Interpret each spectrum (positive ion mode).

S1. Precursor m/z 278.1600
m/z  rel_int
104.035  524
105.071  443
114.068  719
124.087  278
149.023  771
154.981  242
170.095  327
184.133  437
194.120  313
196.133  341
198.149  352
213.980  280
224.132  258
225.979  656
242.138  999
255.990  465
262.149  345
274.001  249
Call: Precursor loses 2 H2O to 242.138. Small ions: 124.087 C6H10N3+, 104.035 C3H6NO3+. Observed at 1.4 min.

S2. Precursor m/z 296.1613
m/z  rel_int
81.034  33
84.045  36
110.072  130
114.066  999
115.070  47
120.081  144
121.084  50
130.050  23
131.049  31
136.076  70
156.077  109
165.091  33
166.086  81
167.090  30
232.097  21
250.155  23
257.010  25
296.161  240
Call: Formula candidates: C14H22N3O4+, score 0.61. The first would be C14H21N3O4 as [M+H]+. Assuming C14H22N3O4+: assigned ions: 120.081 C8H10N+, 114.066 C4H8N3O+. Observed at 1.4 min.

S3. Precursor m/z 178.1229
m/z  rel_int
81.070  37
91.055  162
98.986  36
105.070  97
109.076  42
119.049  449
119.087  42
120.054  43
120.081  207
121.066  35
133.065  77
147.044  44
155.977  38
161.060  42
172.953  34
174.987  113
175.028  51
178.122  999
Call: Precursor loses C2H7N to 133.065, C3H9N to 119.049. Fragments: 133.065 C9H9O+, 120.081 C8H10N+, 119.049 C8H7O+, 105.070 C8H9+, 91.055 C7H7+, 81.070 C6H9+. Likely formula C11H15NO ([M+H]+, ion C11H16NO+). Confidence 0.84. Observed at 1.4 min.

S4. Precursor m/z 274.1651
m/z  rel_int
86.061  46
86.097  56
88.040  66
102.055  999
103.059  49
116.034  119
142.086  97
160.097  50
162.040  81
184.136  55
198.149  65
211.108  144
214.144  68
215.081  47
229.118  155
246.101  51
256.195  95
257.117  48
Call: Peaks explained: 214.144 C11H20NO3+, 162.040 C5H8NO5+, 142.086 C7H12NO2+, 116.034 C4H6NO3+, 102.055 C4H8NO2+, 88.040 C3H6NO2+. [M+H]+ of C13H23NO5; a weak lead is Glu-C8:0, CCCCCCCC(=O)NC(CCC(=O)O)C(=O)O or something close to it. Confidence 0.55. Observed at 1.5 min.

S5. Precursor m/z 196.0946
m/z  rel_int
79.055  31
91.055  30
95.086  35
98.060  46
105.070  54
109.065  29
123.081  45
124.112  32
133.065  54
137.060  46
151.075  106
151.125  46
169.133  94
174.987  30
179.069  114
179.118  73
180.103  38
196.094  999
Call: Precursor loses NH3 to 179.069. Small ions: 124.112 C8H14N+, 98.060 C5H8NO+, 95.086 C7H11+. Observed at 1.4 min.

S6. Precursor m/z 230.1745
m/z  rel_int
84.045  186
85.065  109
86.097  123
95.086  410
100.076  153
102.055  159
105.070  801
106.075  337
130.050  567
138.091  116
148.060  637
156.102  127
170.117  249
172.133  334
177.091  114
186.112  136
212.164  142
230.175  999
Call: Precursor loses H2O to 212.164. Main product ions: 130.050 C5H8NO3+, 105.070 C8H9+, 95.086 C7H11+. Tentative composition C12H24NO3+. Confidence 0.88. Observed at 1.5 min.

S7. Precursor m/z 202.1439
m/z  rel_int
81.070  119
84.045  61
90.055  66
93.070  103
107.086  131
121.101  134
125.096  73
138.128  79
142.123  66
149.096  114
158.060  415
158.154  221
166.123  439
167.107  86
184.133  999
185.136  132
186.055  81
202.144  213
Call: Precursor loses H2O to 184.133, 2 H2O to 166.123, CO2 to 158.154. Fragment formulas: 184.133 C10H18NO2+, 166.123 C10H16NO+, 158.154 C9H20NO+, 107.086 C8H11+. Likely formula C10H19NO3 ([M+H]+, ion C10H20NO3+). Confidence 0.77. Observed at 1.5 min.

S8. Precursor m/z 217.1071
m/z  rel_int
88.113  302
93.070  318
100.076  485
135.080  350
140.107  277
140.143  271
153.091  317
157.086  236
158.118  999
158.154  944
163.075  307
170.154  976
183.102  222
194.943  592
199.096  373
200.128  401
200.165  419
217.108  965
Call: Precursor loses H2O to 199.096, 3 H2O to 163.075, C2H4O2 to 157.086, CH2O2 + H2O to 153.091. Small ions: 157.086 C8H13O3+, 100.076 C5H10NO+, 93.070 C7H9+. Observed at 1.5 min.

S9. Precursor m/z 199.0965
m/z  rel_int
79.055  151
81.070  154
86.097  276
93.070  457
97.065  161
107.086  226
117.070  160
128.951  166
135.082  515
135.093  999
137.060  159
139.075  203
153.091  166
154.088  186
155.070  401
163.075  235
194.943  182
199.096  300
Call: Precursor loses 2 H2O to 163.075, CH2O2 to 153.091, C2H4O2 to 139.075. Small ions: 107.086 C8H11+, 97.065 C6H9O+, 93.070 C7H9+. Observed at 1.4 min.

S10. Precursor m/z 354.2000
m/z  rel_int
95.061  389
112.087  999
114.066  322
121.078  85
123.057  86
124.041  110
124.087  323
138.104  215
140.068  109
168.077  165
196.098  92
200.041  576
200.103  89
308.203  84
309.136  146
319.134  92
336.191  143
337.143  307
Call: Precursor loses H2O to 336.191. Small ions: 124.087 C6H10N3+, 112.087 C5H10N3+, 95.061 C5H7N2+. Observed at 1.6 min.

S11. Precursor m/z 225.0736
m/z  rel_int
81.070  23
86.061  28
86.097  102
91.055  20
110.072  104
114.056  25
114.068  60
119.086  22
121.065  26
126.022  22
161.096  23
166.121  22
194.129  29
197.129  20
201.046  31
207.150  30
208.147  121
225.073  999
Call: Small ions: 110.072 C5H8N3+, 86.061 C4H8NO+, 81.070 C6H9+. Possible markers: 110.072 (histidine immonium). Observed at 1.7 min.

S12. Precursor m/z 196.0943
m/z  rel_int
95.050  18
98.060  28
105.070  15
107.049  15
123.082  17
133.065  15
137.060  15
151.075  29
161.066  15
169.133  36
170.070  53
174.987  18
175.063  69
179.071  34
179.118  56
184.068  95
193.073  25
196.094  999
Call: Tentative composition C8H15NNaO3+. Another ion of the same compound would help confirm this. Observed at 1.5 min.

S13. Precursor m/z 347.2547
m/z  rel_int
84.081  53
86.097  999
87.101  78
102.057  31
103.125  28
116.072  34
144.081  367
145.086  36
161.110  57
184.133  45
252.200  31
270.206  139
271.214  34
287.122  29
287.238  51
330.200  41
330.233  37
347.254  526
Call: Main product ions: 270.206 C15H28NO3+, 144.081 C10H10N+, 86.097 C5H12N+, 84.081 C5H10N+. Tentative composition C17H35N2O5+. Confidence 0.51. Observed at 1.4 min.

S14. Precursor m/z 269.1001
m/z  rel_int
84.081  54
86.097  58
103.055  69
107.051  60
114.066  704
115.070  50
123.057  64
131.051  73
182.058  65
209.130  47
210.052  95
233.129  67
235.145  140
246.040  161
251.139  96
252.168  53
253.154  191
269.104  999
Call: Small ions: 114.066 C4H8N3O+, 103.055 C8H7+, 86.097 C5H12N+. Observed at 1.4 min.

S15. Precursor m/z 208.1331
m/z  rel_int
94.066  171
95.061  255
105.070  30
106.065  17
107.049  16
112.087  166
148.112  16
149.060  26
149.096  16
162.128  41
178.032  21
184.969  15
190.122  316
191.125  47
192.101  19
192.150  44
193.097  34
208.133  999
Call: Precursor loses H2O to 190.122, CH2O2 to 162.128. Main product ions: 190.122 C12H16NO+, 162.128 C11H16N+, 94.066 C6H8N+. Ion formula C12H18NO2+; adduct and structure open. Observed at 1.5 min.

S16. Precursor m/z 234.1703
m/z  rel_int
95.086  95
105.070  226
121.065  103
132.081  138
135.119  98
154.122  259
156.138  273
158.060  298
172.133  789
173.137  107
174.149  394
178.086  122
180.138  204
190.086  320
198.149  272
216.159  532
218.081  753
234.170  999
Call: Precursor loses H2O to 216.159, 2 H2O to 198.149, 3 H2O to 180.138, C2H4O2 to 174.149. Likely formula C11H23NO4 ([M+H]+, ion C11H24NO4+). A better scan would help confirm this. Confidence 0.84. Observed at 1.6 min.

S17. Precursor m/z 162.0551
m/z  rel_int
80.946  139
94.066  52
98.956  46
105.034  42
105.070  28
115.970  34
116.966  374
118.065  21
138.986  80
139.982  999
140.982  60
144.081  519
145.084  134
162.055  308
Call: Ion formula C9H8NO2+; adduct and structure open. May be an in-source fragment. Much of the strong signal is not assigned to this ion. Observed at 1.4 min.

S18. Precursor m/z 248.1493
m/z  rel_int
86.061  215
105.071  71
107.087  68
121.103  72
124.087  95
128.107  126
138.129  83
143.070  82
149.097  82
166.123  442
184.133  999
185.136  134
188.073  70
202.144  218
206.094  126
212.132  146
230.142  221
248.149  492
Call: Precursor loses CH2O2 to 202.144, CH2O2 + H2O to 184.133. Formula candidates: C11H22NO5+, score 0.92. The first would be C11H21NO5 as [M+H]+. Assuming C11H22NO5+: fragment formulas: 202.144 C10H20NO3+, 184.133 C10H18NO2+, 166.123 C10H16NO+, 86.061 C4H8NO+. Observed at 1.4 min.

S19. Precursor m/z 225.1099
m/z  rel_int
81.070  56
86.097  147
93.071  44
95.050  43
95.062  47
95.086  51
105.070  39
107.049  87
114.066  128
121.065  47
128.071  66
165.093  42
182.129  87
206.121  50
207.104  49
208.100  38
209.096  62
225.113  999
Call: Small ions: 114.066 C4H8N3O+, 86.097 C5H12N+, 81.070 C6H9+. Possible markers: 86.097 (leucine or isoleucine immonium). Observed at 1.4 min.

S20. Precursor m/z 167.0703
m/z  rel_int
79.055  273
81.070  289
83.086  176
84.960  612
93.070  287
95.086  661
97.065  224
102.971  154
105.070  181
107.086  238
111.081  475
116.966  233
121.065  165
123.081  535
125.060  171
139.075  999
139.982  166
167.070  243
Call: Precursor loses CO to 139.075, CO2 to 123.081, C2H2O3 to 93.070, C3H2O3 to 81.070. Fragment formulas: 139.075 C8H11O2+, 123.081 C8H11O+, 111.081 C7H11O+, 95.086 C7H11+, 93.070 C7H9+, 81.070 C6H9+. Likely formula C9H10O3 ([M+H]+, ion C9H11O3+). Confidence 0.72. Observed at 1.6 min.

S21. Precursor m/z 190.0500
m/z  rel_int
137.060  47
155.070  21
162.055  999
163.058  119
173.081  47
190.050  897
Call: Precursor loses CO to 162.055. Tentatively Kynurenic acid, O=C(O)c1cc(=O)c2ccccc2[nH]1 (C10H7NO3, [M+H]+). Confidence 0.62. Observed at 1.4 min.
Ranked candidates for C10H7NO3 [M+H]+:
- Kynurenic acid, O=C(O)c1cc(=O)c2ccccc2[nH]1 (62%)
- 8-hydroxy-2-quinolinecarboxylic acid, O=C(O)c1ccc2cccc(O)c2n1 (6%)
- not listed (32%)

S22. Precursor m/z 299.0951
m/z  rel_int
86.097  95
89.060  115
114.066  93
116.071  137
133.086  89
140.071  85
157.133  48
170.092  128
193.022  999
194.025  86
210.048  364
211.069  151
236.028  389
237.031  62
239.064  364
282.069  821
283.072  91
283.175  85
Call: Precursor loses NH3 to 282.069. Small ions: 170.092 C7H12N3O2+, 116.071 C5H10NO2+, 89.060 C4H9O2+. Formula candidates: C9H16N4NaO6+, score 0.27. Observed at 1.4 min.

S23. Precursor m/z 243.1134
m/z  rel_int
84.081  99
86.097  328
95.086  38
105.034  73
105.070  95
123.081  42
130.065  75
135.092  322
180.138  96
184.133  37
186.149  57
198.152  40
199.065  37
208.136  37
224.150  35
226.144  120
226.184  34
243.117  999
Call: Small ions: 135.092 C8H11N2+, 86.097 C5H12N+, 84.081 C5H10N+. Possible markers: 86.097 (leucine or isoleucine immonium), 84.081 (lysine or pipecolate immonium). Observed at 1.6 min.

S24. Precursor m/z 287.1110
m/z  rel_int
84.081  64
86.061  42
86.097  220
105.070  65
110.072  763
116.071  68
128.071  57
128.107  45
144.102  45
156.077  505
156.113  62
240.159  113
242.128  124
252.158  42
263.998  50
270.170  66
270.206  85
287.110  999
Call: Small ions: 156.077 C6H10N3O2+, 110.072 C5H8N3+, 86.097 C5H12N+. Possible markers: 110.072 (histidine immonium), 86.097 (leucine or isoleucine immonium). Observed at 1.5 min.

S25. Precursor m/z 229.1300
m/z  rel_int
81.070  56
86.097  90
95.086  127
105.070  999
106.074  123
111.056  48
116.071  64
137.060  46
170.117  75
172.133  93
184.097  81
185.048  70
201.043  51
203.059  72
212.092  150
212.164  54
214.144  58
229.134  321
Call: Small ions: 105.070 C8H9+, 95.086 C7H11+, 86.097 C5H12N+. Formula candidates: C9H17N4O3+, score 0.09. Observed at 1.4 min.

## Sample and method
Source given for the study: Homo sapiens
Acquired on: Q Exactive
Preparation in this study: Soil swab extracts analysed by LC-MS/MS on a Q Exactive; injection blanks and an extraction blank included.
Treatment: corpse decomposition
Health: post rupture
Material: soil beneath corpse left hip
Setting: pine forest
Time: 18 days since placement
Study: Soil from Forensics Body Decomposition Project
